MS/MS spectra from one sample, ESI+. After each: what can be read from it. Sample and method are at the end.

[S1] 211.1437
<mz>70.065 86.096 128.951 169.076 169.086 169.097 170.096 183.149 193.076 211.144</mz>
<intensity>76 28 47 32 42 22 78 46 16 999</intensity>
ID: The ion is C11H19N2O2+. RT 676 s.

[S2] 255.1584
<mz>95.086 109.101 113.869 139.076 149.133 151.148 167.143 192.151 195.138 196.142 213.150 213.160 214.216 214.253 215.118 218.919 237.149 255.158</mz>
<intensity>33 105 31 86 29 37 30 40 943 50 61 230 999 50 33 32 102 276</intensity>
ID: The ion is C14H23O4+. This scan alone may not settle the call. RT 659 s.

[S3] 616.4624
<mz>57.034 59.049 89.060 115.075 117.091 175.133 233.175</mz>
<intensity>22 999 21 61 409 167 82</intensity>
<ann>"" "C3H7O+" "" "C6H11O2+" "C6H13O2+" "C9H19O3+" "C12H25O4+"</ann>
ID: [M+NH4]+ of C30H62O11, probably PPG (10), CC(O)COC(C)COC(C)COC(C)COC(C)COC(C)COC(C)COC(C)COC(C)COC(C)CO. Estimated probability 0.81. RT 657 s.
Possible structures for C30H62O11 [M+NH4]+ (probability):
- PPG (10), CC(O)COC(C)COC(C)COC(C)COC(C)COC(C)COC(C)COC(C)COC(C)COC(C)CO (0.81)
- CC(O)COC(C)COC(C)COC(C)COC(C)COCC(C)OCC(C)OCC(C)OCC(C)OCC(C)O (0.06)
- something else (0.13)

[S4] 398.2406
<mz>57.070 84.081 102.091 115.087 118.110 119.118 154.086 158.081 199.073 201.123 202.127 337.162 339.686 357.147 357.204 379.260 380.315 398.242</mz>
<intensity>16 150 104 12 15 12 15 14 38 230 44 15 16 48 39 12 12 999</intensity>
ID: By mass alone: 158.081 C7H12NO3+, 154.086 C8H12NO2+, 119.118 C5H15N2O+, 115.087 C5H11N2O+, 102.091 C5H12NO+, 84.081 C5H10N+, 57.070 C4H9+. RT 669 s.

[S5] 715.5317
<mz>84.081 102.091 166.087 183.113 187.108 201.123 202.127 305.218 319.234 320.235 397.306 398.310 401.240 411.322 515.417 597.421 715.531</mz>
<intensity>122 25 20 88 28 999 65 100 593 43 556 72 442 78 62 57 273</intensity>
<ann>"C5H10N+" "" "" "C9H15N2O2+" "" "C9H17N2O3+" "" "C13H29N4O4+" "C14H31N4O4+" "" "C22H41N2O4+" "" "C18H33N4O6+" "C23H43N2O4+" "C27H55N4O5+" "C31H57N4O7+" "C36H71N6O8+ precursor"</ann>
ID: [M+H]+ of C36H70N6O8; a weak lead is CCCCCCCCCCCCC(=O)N(O)CCCCCNC(=O)CCC(=O)N(O)CCCCCNC(=O)CCC(=O)N(O)CCCCCN or something close to it. Estimated probability 0.52. RT 677 s.
Possible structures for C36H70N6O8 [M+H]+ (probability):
- CCCCCCCCCCCCC(=O)N(O)CCCCCNC(=O)CCC(=O)N(O)CCCCCNC(=O)CCC(=O)N(O)CCCCCN (0.31)
- CC(C)CCCCCCCCCC(=O)N(O)CCCCCNC(=O)CCC(=O)N(O)CCCCCNC(=O)CCC(=O)N(O)CCCCCN (0.29)
- something else (0.40)

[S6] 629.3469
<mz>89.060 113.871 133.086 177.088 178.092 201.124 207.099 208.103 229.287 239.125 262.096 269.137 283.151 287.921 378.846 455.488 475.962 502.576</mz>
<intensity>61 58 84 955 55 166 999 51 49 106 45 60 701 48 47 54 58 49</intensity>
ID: By mass alone: 133.086 C6H13O3+, 89.060 C4H9O2+. RT 683 s.

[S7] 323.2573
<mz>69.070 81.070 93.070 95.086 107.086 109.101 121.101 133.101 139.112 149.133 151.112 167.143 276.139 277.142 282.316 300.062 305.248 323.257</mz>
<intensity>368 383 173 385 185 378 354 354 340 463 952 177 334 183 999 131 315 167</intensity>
<ann>"C5H9+" "C6H9+" "C7H9+" "C7H11+" "C8H11+" "C8H13+" "C9H13+" "C10H13+" "C9H15O+" "C11H17+" "C10H15O+" "C11H19O+" "" "" "" "" "C20H33O2+ loss of H2O" "C20H35O3+ precursor"</ann>
ID: The ion is C20H35O3+. Estimated probability 0.99. RT 661 s.

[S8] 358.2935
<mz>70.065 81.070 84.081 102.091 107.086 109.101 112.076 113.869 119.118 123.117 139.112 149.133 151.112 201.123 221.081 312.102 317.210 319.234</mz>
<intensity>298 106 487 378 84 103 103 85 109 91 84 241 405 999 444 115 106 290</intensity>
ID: By mass alone: 151.112 C10H15O+, 149.133 C11H17+, 139.112 C9H15O+, 123.117 C9H15+, 119.118 C5H15N2O+, 112.076 C6H10NO+, 109.101 C8H13+, 107.086 C8H11+, 102.091 C5H12NO+, 84.081 C5H10N+, 81.070 C6H9+, 70.065 C4H8N+. RT 662 s.

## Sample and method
Source: Micromonospora chokoriensis
Mass spectrometer: Q Exactive
Sample: extract: Bligh and Dyer extraction, lower layer, methanol reconstituted; method: Q Exactive; medium: A1 agar
Title: Micromonospora DesFerrioxamines
MassIVE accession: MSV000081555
